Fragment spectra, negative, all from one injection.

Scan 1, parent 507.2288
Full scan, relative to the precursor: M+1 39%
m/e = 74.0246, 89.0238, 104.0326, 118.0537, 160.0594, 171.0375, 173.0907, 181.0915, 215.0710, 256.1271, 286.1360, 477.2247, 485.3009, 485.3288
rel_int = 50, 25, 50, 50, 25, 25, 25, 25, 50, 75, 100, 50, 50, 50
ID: Tentative composition C20H35N4O11-. This ion alone may not settle the call. Eluted at 5.9 min.
Fragment ions: 74.0246 = C2H4NO2- | 89.0238 = C3H5O3- | 215.0710 = C13H11O3-

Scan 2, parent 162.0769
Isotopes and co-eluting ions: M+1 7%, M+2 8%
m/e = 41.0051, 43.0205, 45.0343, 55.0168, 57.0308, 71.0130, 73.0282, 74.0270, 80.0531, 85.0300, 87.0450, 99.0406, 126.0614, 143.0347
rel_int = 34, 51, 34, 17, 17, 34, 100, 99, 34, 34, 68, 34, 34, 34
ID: The ion is C6H12NO4-. Much of the strong signal is not assigned to this ion. Eluted at 5.9 min.

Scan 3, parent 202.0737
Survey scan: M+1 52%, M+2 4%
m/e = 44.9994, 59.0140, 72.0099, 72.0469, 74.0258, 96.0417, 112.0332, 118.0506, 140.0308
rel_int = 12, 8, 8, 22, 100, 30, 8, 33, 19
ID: Small ions: 118.0506 C4H8NO3-, 74.0258 C2H4NO2-, 72.0099 C2H2NO2-, 59.0140 C2H3O2-. Possible markers: 74.0258 (glycinate). Eluted at 5.9 min.

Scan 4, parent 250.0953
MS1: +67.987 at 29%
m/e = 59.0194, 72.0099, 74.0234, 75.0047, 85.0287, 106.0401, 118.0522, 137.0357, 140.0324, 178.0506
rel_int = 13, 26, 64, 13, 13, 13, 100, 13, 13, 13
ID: Precursor loses C5H8O4 to 118.0522. Small ions: 74.0234 C2H4NO2-, 72.0099 C2H2NO2-. Possible markers: 74.0234 (glycinate). Eluted at 5.9 min.

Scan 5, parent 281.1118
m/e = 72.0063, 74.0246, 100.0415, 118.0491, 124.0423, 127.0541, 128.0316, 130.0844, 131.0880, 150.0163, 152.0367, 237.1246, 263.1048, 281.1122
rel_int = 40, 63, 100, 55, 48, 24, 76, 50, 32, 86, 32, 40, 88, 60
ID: Small ions: 100.0415 C4H6NO2-, 74.0246 C2H4NO2-. Possible markers: 74.0246 (glycinate). Eluted at 5.9 min.

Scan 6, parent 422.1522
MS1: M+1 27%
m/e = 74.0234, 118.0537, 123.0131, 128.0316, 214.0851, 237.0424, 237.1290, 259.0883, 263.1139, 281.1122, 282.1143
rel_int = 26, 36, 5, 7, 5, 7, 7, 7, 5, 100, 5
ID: Small ions: 74.0234 C2H4NO2-. Possible markers: 74.0234 (glycinate). Ranked ion formulas (unconfirmed): C20H22F2N3O5-, score 0.14. Eluted at 5.9 min.

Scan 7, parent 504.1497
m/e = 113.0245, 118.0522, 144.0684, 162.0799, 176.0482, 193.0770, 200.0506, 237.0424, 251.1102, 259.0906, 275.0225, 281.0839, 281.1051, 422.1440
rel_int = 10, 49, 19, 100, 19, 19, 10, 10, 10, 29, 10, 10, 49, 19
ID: Small ions: 113.0245 C5H5O3-. Eluted at 5.9 min.

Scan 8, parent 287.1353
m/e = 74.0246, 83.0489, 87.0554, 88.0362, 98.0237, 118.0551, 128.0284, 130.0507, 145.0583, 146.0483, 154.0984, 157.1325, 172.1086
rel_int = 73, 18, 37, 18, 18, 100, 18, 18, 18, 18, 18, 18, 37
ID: Small ions: 130.0507 C5H8NO3-, 87.0554 C3H7N2O-, 74.0246 C2H4NO2-. Possible markers: 74.0246 (glycinate). Eluted at 5.9 min.

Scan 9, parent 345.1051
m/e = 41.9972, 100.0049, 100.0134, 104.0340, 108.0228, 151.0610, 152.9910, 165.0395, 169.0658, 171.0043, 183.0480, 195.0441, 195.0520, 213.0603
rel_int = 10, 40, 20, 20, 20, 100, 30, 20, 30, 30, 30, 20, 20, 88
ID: Small ions: 104.0340 C3H6NO3-, 100.0049 C3H2NO3-. Eluted at 5.9 min.

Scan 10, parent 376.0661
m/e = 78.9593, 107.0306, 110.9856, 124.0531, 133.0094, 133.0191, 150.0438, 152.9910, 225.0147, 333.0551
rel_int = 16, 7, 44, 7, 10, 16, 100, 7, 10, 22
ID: [M-H]- of C11H16N5O8P; a weak lead is COP(=O)(O)OC1C(CO)OC(n2cnc3c(=O)[nH]c(N)nc32)C1O or something close to it. Eluted at 5.9 min.
Chance of each structure for C11H16N5O8P [M-H]-: COP(=O)(O)OCC1OC(n2cnc3c(=O)[nH]c(N)nc32)C(O)C1O, p=25% | COP(=O)(O)OC1C(CO)OC(n2cnc3c(=O)[nH]c(N)nc32)C1O, p=6% | none of these, p=69%
Fragment ions: 78.9593 = O3P-

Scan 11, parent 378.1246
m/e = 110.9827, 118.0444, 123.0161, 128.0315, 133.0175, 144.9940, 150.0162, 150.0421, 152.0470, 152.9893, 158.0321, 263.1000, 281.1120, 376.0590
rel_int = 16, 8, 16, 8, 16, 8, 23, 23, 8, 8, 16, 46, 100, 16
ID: Ranked ion formulas (unconfirmed): C14H25N3O5PS-, score 0.08. Eluted at 5.9 min.

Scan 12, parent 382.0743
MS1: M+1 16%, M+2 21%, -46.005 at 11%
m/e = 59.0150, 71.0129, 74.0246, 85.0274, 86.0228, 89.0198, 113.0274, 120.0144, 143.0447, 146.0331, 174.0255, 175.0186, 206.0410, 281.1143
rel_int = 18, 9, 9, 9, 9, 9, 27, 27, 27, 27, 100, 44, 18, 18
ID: Precursor loses C6H8O6 to 206.0410. Small ions: 143.0447 C5H7N2O3-, 74.0246 C2H4NO2-, 71.0129 C3H3O2-, 59.0150 C2H3O2-. Eluted at 5.9 min.

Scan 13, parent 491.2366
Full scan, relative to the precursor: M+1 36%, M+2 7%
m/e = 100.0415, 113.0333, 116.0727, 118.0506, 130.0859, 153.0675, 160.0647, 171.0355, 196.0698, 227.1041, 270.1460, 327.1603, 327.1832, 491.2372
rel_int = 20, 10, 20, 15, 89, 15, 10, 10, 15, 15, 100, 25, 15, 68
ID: Small ions: 118.0506 C4H8NO3-, 116.0727 C5H10NO2-, 100.0415 C4H6NO2-. Ranked ion formulas (unconfirmed): C20H35N4O10-, score 0.10. Eluted at 5.9 min.

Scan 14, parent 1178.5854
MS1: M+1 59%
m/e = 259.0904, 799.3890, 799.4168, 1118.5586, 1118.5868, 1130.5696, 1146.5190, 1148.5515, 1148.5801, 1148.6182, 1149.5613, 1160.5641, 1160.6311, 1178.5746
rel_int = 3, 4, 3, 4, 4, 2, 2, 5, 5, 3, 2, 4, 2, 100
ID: Precursor loses CH2O to 1148.5801, C2H4O2 to 1118.5586. Eluted at 5.9 min.

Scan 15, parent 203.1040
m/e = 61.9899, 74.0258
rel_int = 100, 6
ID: The ion is C8H15N2O4-. The spectrum may be mixed. Eluted at 5.9 min.

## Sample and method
Organism or sample type: Homo sapiens
Acquired on: ABI Sciex 6600 TripleTOF
Strain: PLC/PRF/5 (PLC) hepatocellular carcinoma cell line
Material: Cultured cells
Genotype: wild type
This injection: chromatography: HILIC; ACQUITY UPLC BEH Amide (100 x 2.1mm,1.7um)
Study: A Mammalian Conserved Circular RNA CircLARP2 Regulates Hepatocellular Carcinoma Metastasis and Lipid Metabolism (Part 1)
